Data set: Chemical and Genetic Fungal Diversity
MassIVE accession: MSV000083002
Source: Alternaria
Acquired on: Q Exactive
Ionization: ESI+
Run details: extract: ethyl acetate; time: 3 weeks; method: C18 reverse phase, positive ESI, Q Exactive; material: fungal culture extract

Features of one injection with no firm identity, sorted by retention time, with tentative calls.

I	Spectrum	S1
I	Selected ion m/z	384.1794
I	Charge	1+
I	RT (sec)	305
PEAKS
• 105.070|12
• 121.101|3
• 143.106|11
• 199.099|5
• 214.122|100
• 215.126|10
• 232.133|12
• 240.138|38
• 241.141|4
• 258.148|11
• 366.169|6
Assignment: Main product ions: 240.138 C16H18NO+, 214.122 C14H16NO+, 105.070 C8H9+. C22H26NO5+; most likely C22H25NO5 as [M+H]+. No structure assigned. Confidence 0.77.

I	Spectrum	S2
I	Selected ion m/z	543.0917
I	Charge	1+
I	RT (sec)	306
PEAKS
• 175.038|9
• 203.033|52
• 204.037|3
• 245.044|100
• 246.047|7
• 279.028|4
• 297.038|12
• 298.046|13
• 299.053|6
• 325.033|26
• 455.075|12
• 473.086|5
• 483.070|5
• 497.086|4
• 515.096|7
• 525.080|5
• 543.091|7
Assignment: Peaks explained: 325.033 C17H9O7+, 297.038 C16H9O6+, 245.044 C13H9O5+, 203.033 C11H7O4+. C29H19O11+; most likely C29H18O11 as [M+H]+. No structure assigned. Confidence 0.89.

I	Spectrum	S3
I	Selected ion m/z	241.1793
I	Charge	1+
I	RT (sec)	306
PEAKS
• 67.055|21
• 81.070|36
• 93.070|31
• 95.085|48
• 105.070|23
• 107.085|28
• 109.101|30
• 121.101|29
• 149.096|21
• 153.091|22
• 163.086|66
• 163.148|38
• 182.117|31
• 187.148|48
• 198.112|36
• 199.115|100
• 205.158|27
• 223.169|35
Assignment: Neutral losses: H2O to 223.169, 2 H2O to 205.158, 3 H2O to 187.148. Composition C14H25O3+; not identified further. Confidence 0.96.
